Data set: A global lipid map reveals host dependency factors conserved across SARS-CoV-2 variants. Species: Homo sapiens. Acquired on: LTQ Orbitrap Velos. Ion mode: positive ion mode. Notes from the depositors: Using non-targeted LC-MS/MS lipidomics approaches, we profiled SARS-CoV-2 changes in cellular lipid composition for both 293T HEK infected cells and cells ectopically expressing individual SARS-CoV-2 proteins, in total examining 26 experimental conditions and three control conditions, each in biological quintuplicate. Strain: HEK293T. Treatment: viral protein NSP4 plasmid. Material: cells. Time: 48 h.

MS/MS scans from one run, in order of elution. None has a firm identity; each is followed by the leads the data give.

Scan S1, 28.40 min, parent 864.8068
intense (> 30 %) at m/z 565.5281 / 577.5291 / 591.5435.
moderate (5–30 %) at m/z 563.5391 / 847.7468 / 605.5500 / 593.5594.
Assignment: Best ion formula, uncertain: C54H106NO6+. A better scan would help confirm this.

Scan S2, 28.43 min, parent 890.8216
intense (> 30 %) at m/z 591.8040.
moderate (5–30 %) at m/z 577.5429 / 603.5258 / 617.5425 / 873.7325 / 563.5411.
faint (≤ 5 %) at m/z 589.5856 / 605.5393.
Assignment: Best ion formula, uncertain: C56H108NO6+. A better scan would help confirm this. Much of the strong signal is not assigned to this ion.

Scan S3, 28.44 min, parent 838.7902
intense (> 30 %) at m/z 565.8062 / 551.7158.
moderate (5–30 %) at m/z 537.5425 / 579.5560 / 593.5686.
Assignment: Best ion formula, uncertain: C52H104NO6+. Much of the strong signal is not assigned to this ion.

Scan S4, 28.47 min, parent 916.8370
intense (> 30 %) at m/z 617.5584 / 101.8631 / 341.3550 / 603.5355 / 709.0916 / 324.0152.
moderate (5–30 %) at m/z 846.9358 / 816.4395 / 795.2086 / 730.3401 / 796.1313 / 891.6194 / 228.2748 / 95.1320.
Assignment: Composition C58H110NO6+; not identified further.

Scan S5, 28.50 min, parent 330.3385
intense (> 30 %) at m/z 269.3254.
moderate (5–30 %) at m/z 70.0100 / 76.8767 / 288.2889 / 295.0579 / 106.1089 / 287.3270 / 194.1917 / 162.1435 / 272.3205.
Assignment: Best ion formula, uncertain: C20H44NO2+. Much of the strong signal is not assigned to this ion.

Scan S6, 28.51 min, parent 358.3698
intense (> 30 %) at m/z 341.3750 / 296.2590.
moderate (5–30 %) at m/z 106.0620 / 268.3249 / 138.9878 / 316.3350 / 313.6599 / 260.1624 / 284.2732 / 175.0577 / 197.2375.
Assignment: Best ion formula, uncertain: C22H48NO2+.

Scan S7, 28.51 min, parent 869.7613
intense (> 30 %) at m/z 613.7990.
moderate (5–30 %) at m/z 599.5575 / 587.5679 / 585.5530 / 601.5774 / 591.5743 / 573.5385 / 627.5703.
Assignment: Composition C54H102NaO6+; not identified further. A better scan would help confirm this.

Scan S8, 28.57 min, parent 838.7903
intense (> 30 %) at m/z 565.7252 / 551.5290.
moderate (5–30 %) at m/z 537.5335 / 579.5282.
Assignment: Best ion formula, uncertain: C52H104NO6+.
